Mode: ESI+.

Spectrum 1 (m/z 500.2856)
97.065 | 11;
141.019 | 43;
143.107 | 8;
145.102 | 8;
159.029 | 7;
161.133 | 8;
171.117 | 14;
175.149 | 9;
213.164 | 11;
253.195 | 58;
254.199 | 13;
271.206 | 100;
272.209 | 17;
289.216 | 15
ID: [M+NH4]+ of C25H38O9; a weak lead is 11-beta-hydroxyandrosterone-3-glucuronide, CC12CC(O)C3C(CCC4CC(OC5OC(C(=O)O)C(O)C(O)C5O)CCC43C)C1CCC2=O or something close to it. Likely class: Steroids and steroid derivatives. Retention 207 s.
Peak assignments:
289.216 C19H29O2+
271.206 C19H27O+
253.195 C19H25+
213.164 C16H21+
175.149 C13H19+
171.117 C13H15+
161.133 C12H17+
159.029 C6H7O5+
145.102 C11H13+
143.107 C8H15O2+
141.019 C6H5O4+
97.065 C6H9O+
Possible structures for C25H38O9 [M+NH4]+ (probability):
11-beta-hydroxyandrosterone-3-glucuronide, CC12CC(O)C3C(CCC4CC(OC5OC(C(=O)O)C(O)C(O)C5O)CCC43C)C1CCC2=O, p=0.41
CC12CCC3C(CCC4CC(OC5OC(C(=O)O)C(O)C(O)C5O)CC(O)C43C)C1CCC2=O, p=0.07
other, p=0.52

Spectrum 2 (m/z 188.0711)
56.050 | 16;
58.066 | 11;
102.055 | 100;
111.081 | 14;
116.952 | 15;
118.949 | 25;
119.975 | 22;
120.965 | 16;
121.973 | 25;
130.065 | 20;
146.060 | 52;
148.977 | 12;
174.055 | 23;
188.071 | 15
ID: Tentative composition C11H10NO2+. This scan alone may not settle the call. Retention 209 s.

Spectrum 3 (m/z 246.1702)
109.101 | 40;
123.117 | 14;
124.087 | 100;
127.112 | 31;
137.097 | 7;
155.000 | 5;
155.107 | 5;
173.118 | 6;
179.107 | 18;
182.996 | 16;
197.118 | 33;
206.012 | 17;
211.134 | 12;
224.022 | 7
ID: Ion C12H24NO4+, likely [M+NH4]+ of C12H20O4; structure open. Retention 211 s.
Peak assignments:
211.134 C12H19O3+ loss of H2O + NH3
197.118 C11H17O3+ loss of CH7NO
179.107 C11H15O2+ loss of CH9NO2
173.118 C9H17O3+ loss of C3H7NO
155.107 C9H15O2+ loss of C3H9NO2
137.097 C9H13O+
127.112 C8H15O+
123.117 C9H15+
109.101 C8H13+

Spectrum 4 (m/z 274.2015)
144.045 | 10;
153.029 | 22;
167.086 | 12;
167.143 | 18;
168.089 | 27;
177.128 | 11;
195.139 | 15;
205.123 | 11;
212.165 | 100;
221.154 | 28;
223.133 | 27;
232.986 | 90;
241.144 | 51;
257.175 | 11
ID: Tentative composition C14H28NO4+. Much of the strong signal is not assigned to this ion. Retention 212 s.

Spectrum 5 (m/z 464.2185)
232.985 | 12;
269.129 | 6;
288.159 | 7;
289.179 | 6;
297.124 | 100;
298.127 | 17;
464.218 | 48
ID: Tentative composition C26H30N3O5+. This scan alone may not settle the call. Retention 212 s.
Peak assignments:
464.218 C26H30N3O5+ precursor
297.124 C17H17N2O3+
288.159 C17H22NO3+
269.129 C16H17N2O2+

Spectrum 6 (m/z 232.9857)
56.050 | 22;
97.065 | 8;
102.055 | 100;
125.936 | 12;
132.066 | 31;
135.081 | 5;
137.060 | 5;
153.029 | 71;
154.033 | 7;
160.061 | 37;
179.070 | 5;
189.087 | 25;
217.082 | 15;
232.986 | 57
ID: Neutral losses: SO3 to 153.029. Retention 213 s.

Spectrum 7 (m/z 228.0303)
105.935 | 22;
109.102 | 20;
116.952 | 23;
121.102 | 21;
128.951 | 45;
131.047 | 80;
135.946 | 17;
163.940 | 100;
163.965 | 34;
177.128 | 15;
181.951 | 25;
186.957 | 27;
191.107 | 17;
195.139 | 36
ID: No annotation. Retention 213 s.

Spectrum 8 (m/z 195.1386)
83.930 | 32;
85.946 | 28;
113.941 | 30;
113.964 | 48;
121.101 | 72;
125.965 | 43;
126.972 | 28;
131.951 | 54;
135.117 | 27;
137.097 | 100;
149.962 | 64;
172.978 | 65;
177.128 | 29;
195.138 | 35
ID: Ion C12H19O2+, likely [M+H]+ of C12H18O2; structure open. Much of the strong signal is not assigned to this ion. Retention 213 s.

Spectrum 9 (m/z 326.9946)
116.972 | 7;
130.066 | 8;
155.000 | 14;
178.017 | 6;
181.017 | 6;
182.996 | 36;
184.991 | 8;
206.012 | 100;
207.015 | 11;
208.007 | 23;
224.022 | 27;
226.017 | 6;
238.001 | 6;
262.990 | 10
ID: No confident match or formula. Retention 214 s.

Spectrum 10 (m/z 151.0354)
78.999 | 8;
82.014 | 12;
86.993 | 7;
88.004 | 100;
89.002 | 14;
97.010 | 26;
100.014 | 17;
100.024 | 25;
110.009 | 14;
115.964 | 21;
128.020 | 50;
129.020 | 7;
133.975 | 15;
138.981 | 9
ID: Reads as magnesium adduct ion (MgC5H7N2O2+). This scan alone may not settle the call. Retention 214 s.

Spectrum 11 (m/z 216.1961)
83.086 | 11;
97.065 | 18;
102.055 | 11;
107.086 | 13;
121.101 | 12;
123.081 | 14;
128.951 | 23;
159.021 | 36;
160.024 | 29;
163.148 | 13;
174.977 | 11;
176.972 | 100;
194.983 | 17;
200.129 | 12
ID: Composition C12H26NO2+; not identified further. Much of the strong signal is not assigned to this ion. Retention 216 s.

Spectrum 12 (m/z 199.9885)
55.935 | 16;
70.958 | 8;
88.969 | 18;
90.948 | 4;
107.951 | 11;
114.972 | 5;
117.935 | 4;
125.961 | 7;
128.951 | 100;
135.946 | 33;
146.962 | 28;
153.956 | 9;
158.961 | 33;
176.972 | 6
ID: Likely inorganic or metal-containing ion. Retention 217 s.

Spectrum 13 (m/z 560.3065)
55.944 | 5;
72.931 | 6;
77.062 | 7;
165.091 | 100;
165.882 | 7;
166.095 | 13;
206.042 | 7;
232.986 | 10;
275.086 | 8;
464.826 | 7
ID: Ion C27H46NO11+, likely [M+NH4]+ of C27H42O11; structure open. Likely class: Steroids and steroid derivatives. This scan alone may not settle the call. Retention 218 s.
Peak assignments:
165.091 C10H13O2+
Possible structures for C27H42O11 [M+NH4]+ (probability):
CC12CCC(OC3OC(C(=O)O)C(O)C(O)C3O)CC1CCC1C2C(O)CC2(C)C1CCC2(O)C(=O)CO, p=0.10
Cortolone-3-glucuronide, CC12CC(OC3OC(C(=O)O)C(O)C(O)C3O)CCC1CCC1C2C(=O)CC2(C)C1CCC2(O)C(O)CO, p=0.07
other, p=0.83

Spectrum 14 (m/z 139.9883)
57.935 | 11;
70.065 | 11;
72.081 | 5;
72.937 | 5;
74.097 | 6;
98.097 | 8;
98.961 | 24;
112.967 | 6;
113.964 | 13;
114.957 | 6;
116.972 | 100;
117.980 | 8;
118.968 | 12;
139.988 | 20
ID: Likely inorganic or metal-containing ion. Retention 219 s.

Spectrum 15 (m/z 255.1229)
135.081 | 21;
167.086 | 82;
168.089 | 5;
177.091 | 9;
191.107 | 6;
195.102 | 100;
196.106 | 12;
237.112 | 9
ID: Tentatively 3,4-dimethyl-5-carboxyethyl-2-furanbutanoic acid, Cc1c(CCCC(=O)O)oc(CCC(=O)O)c1C (C13H18O5, [M+H]+). Retention 219 s.
Peak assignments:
237.112 C13H17O4+ loss of H2O
195.102 C11H15O3+ loss of C2H4O2
191.107 C12H15O2+ loss of CH2O2 + H2O
177.091 C11H13O2+ loss of C2H6O3
135.081 C9H11O+
Possible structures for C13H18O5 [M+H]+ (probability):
3,4-dimethyl-5-carboxyethyl-2-furanbutanoic acid, Cc1c(CCCC(=O)O)oc(CCC(=O)O)c1C, p=0.53
4-methyl-5-carboxyethyl-2-furanpentanoic acid, Cc1cc(CCCCC(=O)O)oc1CCC(=O)O, p=0.20
other, p=0.27

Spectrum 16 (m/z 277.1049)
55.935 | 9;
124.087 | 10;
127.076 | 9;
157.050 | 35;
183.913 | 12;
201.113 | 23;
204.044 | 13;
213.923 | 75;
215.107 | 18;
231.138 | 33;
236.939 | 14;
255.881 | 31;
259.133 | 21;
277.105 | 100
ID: Composition C13H18NaO5+; not identified further. This ion alone may not settle the call. Much of the strong signal is not assigned to this ion. Retention 219 s.

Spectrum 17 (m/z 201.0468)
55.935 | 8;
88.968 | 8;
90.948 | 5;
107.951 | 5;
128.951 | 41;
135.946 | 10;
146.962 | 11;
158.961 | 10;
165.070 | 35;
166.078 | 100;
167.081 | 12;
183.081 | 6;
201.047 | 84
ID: Tentative composition C13H10Cl+. This spectrum alone may not be enough to confirm it. Retention 229 s.
Peak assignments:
201.047 C13H10Cl+ precursor
166.078 C13H10+•
165.070 C13H9+ loss of HCl
Possible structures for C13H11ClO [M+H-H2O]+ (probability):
4-Chlorobenzhydrol, OC(c1ccccc1)c1ccc(Cl)cc1, p=0.27
(2-chlorophenyl)(phenyl)methanol, OC(c1ccccc1)c1ccccc1Cl, p=0.11
(3-chlorophenyl)-phenylmethanol, OC(c1ccccc1)c1cccc(Cl)c1, p=0.03
other, p=0.59

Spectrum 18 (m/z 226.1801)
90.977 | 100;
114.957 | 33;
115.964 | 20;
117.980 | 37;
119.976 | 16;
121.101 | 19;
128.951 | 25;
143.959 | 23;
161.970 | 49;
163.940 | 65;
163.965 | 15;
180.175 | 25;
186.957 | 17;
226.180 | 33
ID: Tentative composition C13H24NO2+. This scan alone may not settle the call. Much of the strong signal is not assigned to this ion. Retention 230 s.

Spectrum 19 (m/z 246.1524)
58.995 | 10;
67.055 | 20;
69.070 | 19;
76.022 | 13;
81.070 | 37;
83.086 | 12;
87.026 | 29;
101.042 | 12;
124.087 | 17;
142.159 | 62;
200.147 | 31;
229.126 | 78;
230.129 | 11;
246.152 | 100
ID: [M+H]+ of C12H23NO2S, probably 2-octyl-1,3-thiazolidine-4-carboxylic acid, CCCCCCCCC1NC(C(=O)O)CS1. Likely class: Carboxylic acids and derivatives. Retention 230 s.
Peak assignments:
246.152 C12H24NO2S+ precursor
229.126 C12H21O2S+ loss of NH3
200.147 C11H22NS+ loss of CH2O2
142.159 C9H20N+
101.042 C5H9S+
87.026 C4H7S+
83.086 C6H11+
81.070 C6H9+
76.022 C2H6NS+
69.070 C5H9+
67.055 C5H7+
58.995 C2H3S+
Possible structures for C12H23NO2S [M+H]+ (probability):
2-octyl-1,3-thiazolidine-4-carboxylic acid, CCCCCCCCC1NC(C(=O)O)CS1, p=0.70
other, p=0.30

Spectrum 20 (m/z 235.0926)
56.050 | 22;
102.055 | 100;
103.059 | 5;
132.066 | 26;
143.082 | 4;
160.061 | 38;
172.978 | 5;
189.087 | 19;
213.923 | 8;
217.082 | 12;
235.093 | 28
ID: Tentatively Ethylenediaminetriacetic acid, O=C(O)CNCCN(CC(=O)O)CC(=O)O (C8H14N2O6, [M+H]+). Retention 232 s.
Peak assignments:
235.093 C8H15N2O6+ precursor
217.082 C8H13N2O5+ loss of H2O
189.087 C7H13N2O4+ loss of CH2O2
160.061 C6H10NO4+ loss of C2H5NO2
143.082 C6H11N2O2+ loss of C2H4O4
132.066 C5H10NO3+
102.055 C4H8NO2+
56.050 C3H6N+
Possible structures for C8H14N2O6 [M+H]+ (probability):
Ethylenediaminetriacetic acid, O=C(O)CNCCN(CC(=O)O)CC(=O)O, p=0.70
other, p=0.30

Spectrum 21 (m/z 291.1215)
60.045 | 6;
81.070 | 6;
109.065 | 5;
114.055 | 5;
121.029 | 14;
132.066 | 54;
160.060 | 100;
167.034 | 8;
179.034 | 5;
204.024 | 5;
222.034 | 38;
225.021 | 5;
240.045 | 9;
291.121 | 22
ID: Tentative composition C14H20NaO5+. This ion alone may not settle the call. Much of the strong signal is not assigned to this ion. Retention 234 s.

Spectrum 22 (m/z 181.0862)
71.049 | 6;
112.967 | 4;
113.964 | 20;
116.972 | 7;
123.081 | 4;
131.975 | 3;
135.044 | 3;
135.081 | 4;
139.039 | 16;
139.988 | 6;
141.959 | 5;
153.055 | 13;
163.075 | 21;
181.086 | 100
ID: Ion C10H13O3+, likely [M+H]+ of C10H12O3; structure open. Retention 236 s.
Peak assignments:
181.086 C10H13O3+ precursor
163.075 C10H11O2+ loss of H2O
153.055 C8H9O3+ loss of C2H4
139.039 C7H7O3+ loss of C3H6
135.081 C9H11O+ loss of CH2O2
135.044 C8H7O2+ loss of C2H6O
123.081 C8H11O+ loss of C2H2O2
71.049 C4H7O+
Possible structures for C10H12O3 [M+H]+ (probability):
1-(2,4-Dihydroxyphenyl)-1-butanone, CCCC(=O)c1ccc(O)cc1O, p=0.35
1-(3,4-dihydroxyphenyl)butan-1-one, CCCC(=O)c1ccc(O)c(O)c1, p=0.03
other, p=0.62

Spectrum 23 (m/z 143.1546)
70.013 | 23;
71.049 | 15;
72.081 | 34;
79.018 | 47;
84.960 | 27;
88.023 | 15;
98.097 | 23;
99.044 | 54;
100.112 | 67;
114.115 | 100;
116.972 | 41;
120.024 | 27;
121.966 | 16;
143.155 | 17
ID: Ion C8H19N2+, likely [M+H]+ of C8H18N2; structure open. Much of the strong signal is not assigned to this ion. Retention 238 s.

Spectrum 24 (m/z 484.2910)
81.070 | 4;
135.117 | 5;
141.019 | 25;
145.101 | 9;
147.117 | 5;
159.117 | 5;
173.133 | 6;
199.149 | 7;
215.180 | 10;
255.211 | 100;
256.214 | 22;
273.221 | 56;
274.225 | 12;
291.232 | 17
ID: Likely Androsterone glucuronide, CC12CCC3C(CCC4CC(OC5OC(C(=O)O)C(O)C(O)C5O)CCC43C)C1CCC2=O or a close isomer (C25H38O8, [M+NH4]+). Likely class: Steroids and steroid derivatives. Retention 240 s.
Peak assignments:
291.232 C19H31O2+
273.221 C19H29O+
255.211 C19H27+
215.180 C16H23+
199.149 C15H19+
173.133 C13H17+
159.117 C12H15+
147.117 C11H15+
145.101 C11H13+
141.019 C6H5O4+
135.117 C10H15+
81.070 C6H9+
Possible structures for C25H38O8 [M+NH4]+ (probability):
Androsterone glucuronide, CC12CCC3C(CCC4CC(OC5OC(C(=O)O)C(O)C(O)C5O)CCC43C)C1CCC2=O, p=0.75
5alpha-dihydrotestosterone 17-O-(beta-glucuronate), CC12CCC(=O)CC1CCC1C2CCC2(C)C(OC3OC(C(=O)O)C(O)C(O)C3O)CCC12, p=0.05
other, p=0.20

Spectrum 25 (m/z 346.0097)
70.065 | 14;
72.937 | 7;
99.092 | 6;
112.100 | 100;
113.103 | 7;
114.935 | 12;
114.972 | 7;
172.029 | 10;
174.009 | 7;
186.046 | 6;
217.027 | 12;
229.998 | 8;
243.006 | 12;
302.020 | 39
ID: Reads as iron adduct ion (FeC10H14N2O8+). This scan alone may not settle the call. Retention 241 s.

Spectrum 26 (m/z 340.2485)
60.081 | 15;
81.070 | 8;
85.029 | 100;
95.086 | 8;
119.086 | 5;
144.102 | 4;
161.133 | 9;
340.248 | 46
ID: Likely the lipid CAR 12:2 (C19H33NO4, [M+H]+). Retention 242 s.
Peak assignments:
340.248 C19H34NO4+ precursor
161.133 C12H17+
144.102 C7H14NO2+
119.086 C9H11+
95.086 C7H11+
85.029 C4H5O2+
81.070 C6H9+
60.081 C3H10N+

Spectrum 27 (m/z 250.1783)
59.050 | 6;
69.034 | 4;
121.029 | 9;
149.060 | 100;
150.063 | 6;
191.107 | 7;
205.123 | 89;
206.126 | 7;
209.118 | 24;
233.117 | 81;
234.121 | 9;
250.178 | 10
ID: Composition C13H25NNaO2+; not identified further. This ion alone may not settle the call. Much of the strong signal is not assigned to this ion. Retention 242 s.

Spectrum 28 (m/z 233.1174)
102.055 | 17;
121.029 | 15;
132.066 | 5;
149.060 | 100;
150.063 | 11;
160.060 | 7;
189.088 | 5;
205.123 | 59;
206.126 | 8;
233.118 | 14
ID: Tentatively 5-(4-ethoxyphenyl)-3-methyl-5-oxopentanoic acid, CCOc1ccc(C(=O)CC(C)CC(=O)O)cc1 (C14H18O4, [M+H-H2O]+). Likely class: Organooxygen compounds. Retention 243 s.
Peak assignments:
233.118 C14H17O3+ precursor
205.123 C13H17O2+ loss of CO
149.060 C9H9O2+ loss of C5H8O
121.029 C7H5O2+
Possible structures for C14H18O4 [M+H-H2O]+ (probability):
5-(4-ethoxyphenyl)-3-methyl-5-oxopentanoic acid, CCOc1ccc(C(=O)CC(C)CC(=O)O)cc1, p=0.53
other, p=0.47

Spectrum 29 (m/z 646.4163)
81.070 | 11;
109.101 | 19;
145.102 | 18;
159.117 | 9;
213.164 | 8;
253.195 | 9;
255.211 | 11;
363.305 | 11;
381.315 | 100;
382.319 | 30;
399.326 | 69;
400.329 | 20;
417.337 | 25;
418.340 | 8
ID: Ion C33H60NO11+, likely [M+NH4]+ of C33H56O11; structure open. Retention 243 s.

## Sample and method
Organism or sample type: Homo sapiens
MS platform: Q Exactive
Study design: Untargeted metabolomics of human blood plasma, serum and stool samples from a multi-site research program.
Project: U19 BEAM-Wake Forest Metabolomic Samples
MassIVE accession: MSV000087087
